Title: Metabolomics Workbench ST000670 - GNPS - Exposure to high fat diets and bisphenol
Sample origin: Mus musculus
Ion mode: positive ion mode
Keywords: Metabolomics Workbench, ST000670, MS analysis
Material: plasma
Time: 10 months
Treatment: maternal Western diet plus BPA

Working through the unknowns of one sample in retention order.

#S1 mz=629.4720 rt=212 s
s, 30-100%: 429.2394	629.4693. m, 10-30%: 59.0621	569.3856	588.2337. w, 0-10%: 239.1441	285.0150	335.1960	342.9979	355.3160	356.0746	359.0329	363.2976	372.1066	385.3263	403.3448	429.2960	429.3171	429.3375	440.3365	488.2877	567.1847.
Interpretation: Tentative composition C34H65N2O8+. Another ion of the same compound would help confirm this.

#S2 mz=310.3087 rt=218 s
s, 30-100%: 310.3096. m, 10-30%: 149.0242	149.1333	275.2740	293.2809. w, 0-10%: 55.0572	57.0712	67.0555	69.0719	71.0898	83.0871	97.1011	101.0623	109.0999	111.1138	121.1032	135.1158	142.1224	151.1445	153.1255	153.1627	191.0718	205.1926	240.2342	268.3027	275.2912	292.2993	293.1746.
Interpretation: Tentative composition C20H40NO+.

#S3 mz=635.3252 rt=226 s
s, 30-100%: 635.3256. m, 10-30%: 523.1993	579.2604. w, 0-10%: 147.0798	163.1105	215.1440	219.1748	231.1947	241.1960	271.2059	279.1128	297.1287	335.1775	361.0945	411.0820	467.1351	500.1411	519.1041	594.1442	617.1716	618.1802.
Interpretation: Formula candidates: C37H47O9+, score 0.10. Mass differences fit C4H8 to 579.2604.

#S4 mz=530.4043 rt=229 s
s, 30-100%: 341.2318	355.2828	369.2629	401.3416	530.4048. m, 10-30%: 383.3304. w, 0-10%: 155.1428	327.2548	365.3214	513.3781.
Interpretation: Formula candidates: C29H56NO7+, score 0.71. Under C29H56NO7+: peaks explained: 513.3781 C29H53O7+, 401.3416 C27H45O2+, 383.3304 C27H43O+, 369.2629 C21H37O5+, 365.3214 C27H41+, 355.2828 C21H39O4+, 341.2318 C19H33O5+, 327.2548 C19H35O4+, 155.1428 C10H19O+.

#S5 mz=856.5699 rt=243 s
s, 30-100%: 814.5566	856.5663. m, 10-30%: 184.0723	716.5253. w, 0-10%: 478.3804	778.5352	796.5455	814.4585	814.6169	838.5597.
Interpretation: Tentative composition C46H83NO11P+. This scan alone may not settle the call.
Assigned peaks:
- 184.0723 = C5H15NO4P+
- 778.5352 = C44H77NO8P+ loss of C2H6O3
- 796.5455 = C44H79NO9P+ loss of C2H4O2
- 814.5566 = C44H81NO10P+ loss of C2H2O
- 838.5597 = C46H81NO10P+ loss of H2O
- 856.5663 = C46H83NO11P+ (precursor)

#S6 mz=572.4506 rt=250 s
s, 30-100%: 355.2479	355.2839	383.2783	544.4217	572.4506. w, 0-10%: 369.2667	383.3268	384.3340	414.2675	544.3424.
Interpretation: Formula candidates: C32H62NO7+, score 0.67. Under C32H62NO7+: fragment formulas: 544.4217 C30H58NO7+, 383.2783 C22H39O5+, 369.2667 C21H37O5+, 355.2839 C21H39O4+, 355.2479 C20H35O5+. Mass differences fit C2H4 to 544.4217.

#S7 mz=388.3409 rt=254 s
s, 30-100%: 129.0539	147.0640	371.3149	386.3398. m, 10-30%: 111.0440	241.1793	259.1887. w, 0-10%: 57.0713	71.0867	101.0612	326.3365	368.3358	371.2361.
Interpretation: [M+NH4]+ of C22H42O4, probably Di(2-ethylhexyl) adipate, CCCCC(CC)COC(=O)CCCCC(=O)OCC(CC)CCCC.
Candidates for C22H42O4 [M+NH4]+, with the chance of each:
- Di(2-ethylhexyl) adipate, CCCCC(CC)COC(=O)CCCCC(=O)OCC(CC)CCCC, p=82%
- Dioctyl adipate, CCCCCCCCOC(=O)CCCCC(=O)OCCCCCCCC, p=7%
- something else, p=11%
Assigned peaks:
- 71.0867 = C5H11+
- 111.0440 = C6H7O2+
- 129.0539 = C6H9O3+
- 147.0640 = C6H11O4+
- 259.1887 = C14H27O4+ (*OC(=O)CCCCC(=O)OCC(CC)CCCC)
- 371.3149 = C22H43O4+ loss of NH3

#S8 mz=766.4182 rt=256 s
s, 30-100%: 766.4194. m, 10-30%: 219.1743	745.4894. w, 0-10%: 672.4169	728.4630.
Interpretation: Tentative composition C44H61KN3O6+. Another ion of the same compound would help confirm this.

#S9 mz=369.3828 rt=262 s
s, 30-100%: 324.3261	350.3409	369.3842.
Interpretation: Ion C23H49N2O+, likely [M+H]+ of C23H48N2O; structure open.
Candidates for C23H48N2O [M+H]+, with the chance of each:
- Stearamidopropyl dimethylamine, CCCCCCCCCCCCCCCCCC(=O)NCCCN(C)C, p=46%
- N-[3-(dimethylamino)propyl]-16-methylheptadecanamide, CC(C)CCCCCCCCCCCCCCC(=O)NCCCN(C)C, p=16%
- N-[1-(dimethylamino)propan-2-yl]octadecanamide, CCCCCCCCCCCCCCCCCC(=O)NC(C)CN(C)C, p=3%
- something else, p=35%
Assigned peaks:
- 324.3261 = C21H42NO+ loss of C2H7N
- 369.3842 = C23H49N2O+ (precursor)

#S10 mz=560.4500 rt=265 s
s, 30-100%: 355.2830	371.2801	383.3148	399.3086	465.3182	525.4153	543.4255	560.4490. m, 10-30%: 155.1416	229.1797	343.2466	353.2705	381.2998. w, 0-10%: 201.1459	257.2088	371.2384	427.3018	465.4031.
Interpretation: Tentative composition C31H62NO7+.
Assigned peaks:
- 229.1797 = C13H25O3+
- 343.2466 = C19H35O5+
- 355.2830 = C21H39O4+
- 371.2801 = C21H39O5+ loss of C10H23NO2
- 383.3148 = C23H43O4+ loss of C8H19NO3
- 399.3086 = C23H43O5+ loss of C8H19NO2
- 525.4153 = C31H57O6+ loss of H2O + NH3
- 543.4255 = C31H59O7+ loss of NH3
- 560.4490 = C31H62NO7+ (precursor)

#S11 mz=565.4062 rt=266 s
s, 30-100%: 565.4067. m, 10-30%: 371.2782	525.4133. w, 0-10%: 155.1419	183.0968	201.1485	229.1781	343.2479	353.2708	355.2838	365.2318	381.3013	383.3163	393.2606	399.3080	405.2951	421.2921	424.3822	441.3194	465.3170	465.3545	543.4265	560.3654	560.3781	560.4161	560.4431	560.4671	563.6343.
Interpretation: Tentative composition C31H58NaO7+.
Assigned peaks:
- 155.1419 = C10H19O+
- 201.1485 = C11H21O3+
- 229.1781 = C13H25O3+
- 353.2708 = C21H37O4+
- 365.2318 = C19H34NaO5+
- 381.3013 = C23H41O4+ loss of C8H17NaO3
- 393.2606 = C21H38NaO5+ loss of C10H20O2
- 405.2951 = C23H42NaO4+ loss of C8H16O3
- 421.2921 = C23H42NaO5+ loss of C8H16O2
- 465.3170 = C25H46NaO6+ loss of C6H12O
- 565.4067 = C31H58NaO7+ (precursor)

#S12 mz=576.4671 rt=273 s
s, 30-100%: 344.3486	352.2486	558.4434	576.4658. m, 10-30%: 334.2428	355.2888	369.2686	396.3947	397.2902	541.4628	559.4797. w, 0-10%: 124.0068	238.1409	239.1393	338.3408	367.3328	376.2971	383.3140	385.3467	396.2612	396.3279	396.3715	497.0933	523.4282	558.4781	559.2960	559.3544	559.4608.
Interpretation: Tentative composition C32H66NO5S+. The call may need more than this one scan.

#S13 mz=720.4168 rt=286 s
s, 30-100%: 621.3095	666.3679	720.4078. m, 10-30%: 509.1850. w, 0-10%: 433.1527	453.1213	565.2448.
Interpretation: Formula candidates: C35H62NO14+, score 0.22.

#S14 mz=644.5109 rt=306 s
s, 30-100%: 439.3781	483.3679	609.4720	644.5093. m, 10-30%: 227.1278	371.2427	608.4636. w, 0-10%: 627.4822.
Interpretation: Tentative composition C36H70NO8+.
Assigned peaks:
- 227.1278 = C12H19O4+
- 371.2427 = C20H35O6+
- 439.3781 = C27H51O4+
- 483.3679 = C28H51O6+ loss of C8H19NO2
- 609.4720 = C36H65O7+ loss of H2O + NH3
- 627.4822 = C36H67O8+ loss of NH3
- 644.5093 = C36H70NO8+ (precursor)

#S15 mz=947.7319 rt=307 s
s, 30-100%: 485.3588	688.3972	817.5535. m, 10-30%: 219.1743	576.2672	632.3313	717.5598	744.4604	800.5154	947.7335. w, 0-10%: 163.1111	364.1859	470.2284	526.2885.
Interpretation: Tentative composition C58H100NaO8+. Another ion of the same compound would help confirm this. Some main peaks are unassigned, so the spectrum may be mixed.

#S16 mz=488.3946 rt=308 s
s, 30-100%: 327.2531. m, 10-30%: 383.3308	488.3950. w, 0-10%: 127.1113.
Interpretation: Tentative composition C27H54NO6+.
Assigned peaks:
- 127.1113 = C8H15O+
- 327.2531 = C19H35O4+ loss of C8H19NO2
- 488.3950 = C27H54NO6+ (precursor)

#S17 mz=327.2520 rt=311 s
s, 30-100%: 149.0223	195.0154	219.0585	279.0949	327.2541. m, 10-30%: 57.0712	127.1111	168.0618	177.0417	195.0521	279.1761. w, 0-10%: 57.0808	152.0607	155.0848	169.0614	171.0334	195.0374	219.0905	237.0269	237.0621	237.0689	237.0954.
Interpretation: Ion formula C19H35O4+; adduct and structure open. Possibly formed in the source. Some main peaks are unassigned, so the spectrum may be mixed.

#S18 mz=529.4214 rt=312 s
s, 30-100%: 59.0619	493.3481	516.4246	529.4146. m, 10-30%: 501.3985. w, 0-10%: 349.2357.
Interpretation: Ion formula C29H57N2O6+; adduct and structure open. Another ion of the same compound would help confirm this. Some main peaks are unassigned, so the spectrum may be mixed.

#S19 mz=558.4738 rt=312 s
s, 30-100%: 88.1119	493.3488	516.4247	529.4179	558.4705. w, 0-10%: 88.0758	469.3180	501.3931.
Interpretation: Mass differences fit C3H6 to 516.4247. Small ions: 88.1119 C5H14N+, 88.0758 C4H10NO+.
